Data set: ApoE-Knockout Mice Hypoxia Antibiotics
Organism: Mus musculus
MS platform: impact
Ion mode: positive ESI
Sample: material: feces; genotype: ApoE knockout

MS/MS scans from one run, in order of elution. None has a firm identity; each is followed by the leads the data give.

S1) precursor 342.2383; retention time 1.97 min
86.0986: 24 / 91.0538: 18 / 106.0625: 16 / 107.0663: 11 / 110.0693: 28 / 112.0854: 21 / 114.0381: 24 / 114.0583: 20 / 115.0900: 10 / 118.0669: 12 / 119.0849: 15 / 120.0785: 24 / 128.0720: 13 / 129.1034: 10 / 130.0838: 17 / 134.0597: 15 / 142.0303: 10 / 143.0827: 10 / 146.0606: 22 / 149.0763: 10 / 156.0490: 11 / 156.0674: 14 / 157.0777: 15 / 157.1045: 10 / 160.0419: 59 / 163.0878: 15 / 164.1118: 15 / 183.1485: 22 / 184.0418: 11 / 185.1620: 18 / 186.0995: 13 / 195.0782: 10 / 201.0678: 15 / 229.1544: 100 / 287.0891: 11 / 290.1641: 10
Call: Small ions: 119.0849 C9H11+, 91.0538 C7H7+.

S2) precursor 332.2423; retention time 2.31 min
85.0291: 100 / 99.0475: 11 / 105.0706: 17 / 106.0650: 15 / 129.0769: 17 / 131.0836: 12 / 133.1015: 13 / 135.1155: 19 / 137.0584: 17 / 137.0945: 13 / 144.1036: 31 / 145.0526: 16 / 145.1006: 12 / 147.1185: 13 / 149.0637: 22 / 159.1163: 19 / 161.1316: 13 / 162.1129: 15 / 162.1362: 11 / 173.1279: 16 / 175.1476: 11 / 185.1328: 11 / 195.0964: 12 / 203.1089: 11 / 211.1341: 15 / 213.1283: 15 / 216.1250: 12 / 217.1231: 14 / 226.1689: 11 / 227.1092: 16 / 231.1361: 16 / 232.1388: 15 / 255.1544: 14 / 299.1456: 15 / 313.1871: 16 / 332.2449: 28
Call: Tentative composition C17H34NO5+.

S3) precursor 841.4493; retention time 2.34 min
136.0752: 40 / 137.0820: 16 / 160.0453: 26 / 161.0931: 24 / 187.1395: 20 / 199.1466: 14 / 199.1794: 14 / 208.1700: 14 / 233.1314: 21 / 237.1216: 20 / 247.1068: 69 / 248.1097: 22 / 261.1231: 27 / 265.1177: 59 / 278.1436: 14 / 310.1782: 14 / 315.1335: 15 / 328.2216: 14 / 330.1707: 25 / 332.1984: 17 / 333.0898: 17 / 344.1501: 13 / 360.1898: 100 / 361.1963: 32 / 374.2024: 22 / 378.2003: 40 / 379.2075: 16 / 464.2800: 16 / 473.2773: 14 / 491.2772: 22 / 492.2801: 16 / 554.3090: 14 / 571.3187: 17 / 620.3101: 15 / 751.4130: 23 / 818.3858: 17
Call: No confident match or formula.

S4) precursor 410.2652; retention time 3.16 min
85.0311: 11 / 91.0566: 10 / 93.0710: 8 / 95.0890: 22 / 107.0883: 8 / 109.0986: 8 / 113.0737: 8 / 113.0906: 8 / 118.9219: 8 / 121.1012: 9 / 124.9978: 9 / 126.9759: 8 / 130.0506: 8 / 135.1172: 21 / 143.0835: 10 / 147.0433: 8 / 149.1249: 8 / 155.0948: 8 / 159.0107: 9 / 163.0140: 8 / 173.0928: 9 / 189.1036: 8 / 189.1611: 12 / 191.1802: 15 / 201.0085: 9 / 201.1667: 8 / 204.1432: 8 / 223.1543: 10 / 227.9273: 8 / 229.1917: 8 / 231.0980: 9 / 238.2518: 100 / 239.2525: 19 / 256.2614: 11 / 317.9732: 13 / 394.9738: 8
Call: Small ions: 135.1172 C10H15+, 130.0506 C5H8NO3+, 121.1012 C9H13+.

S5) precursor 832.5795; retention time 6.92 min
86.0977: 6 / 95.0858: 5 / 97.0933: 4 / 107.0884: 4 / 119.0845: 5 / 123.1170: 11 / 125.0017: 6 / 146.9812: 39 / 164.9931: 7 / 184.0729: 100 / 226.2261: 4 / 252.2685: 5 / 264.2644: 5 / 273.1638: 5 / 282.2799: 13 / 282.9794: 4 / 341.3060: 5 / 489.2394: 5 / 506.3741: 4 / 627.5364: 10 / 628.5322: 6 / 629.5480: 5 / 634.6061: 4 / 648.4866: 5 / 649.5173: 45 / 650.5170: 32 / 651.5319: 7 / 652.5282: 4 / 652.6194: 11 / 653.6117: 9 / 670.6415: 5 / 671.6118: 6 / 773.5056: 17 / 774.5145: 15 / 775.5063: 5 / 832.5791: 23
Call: Tentative composition C46H84NNaO8P+. Class: Glycerophospholipids.
Peaks:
m/z 95.0858 C7H11+
m/z 119.0845 C9H11+
m/z 123.1170 C9H15+
m/z 146.9812 C2H5NaO4P+
m/z 164.9931 C2H7NaO5P+
m/z 252.2685 C17H34N+
m/z 264.2644 C16H35NNa+
m/z 273.1638 C21H21+
m/z 282.2799 C18H36NO+
m/z 341.3060 C21H41O3+
m/z 489.2394 C25H39NaO6P+
m/z 652.6194 C41H82NO4+
m/z 773.5056 C43H75NaO8P+ (loss of C3H9N)
m/z 774.5145 C43H76NaO8P+•
m/z 832.5791 C46H84NNaO8P+ (precursor)

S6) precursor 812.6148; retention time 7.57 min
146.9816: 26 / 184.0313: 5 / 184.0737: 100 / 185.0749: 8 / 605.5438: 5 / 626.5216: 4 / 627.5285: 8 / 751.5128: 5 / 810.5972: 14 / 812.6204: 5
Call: Likely formula C46H86NO8P ([M+H]+, ion C46H87NO8P+). Class: Glycerophospholipids.
Peaks:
m/z 184.0737 C5H15NO4P+
m/z 812.6204 C46H87NO8P+ (precursor)

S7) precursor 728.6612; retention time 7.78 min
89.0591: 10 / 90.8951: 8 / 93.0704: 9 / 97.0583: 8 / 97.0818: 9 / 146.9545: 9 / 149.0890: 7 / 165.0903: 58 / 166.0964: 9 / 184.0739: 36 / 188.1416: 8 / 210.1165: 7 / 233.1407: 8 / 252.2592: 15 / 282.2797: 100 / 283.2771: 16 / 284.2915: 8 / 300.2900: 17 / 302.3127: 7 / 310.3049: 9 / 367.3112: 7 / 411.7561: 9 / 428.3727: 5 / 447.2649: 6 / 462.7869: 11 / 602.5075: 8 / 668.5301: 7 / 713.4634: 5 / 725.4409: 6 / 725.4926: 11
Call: Small ions: 93.0704 C7H9+, 89.0591 C4H9O2+.

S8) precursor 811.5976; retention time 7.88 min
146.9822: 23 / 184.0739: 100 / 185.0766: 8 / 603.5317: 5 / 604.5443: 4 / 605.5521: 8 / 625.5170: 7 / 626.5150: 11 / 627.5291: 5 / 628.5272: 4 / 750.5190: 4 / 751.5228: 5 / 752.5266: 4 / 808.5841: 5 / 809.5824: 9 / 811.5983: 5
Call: Tentatively the lipid PC 38:4 (C46H84NO8P, [M+H]+). The selected precursor is its M+1 isotope peak.
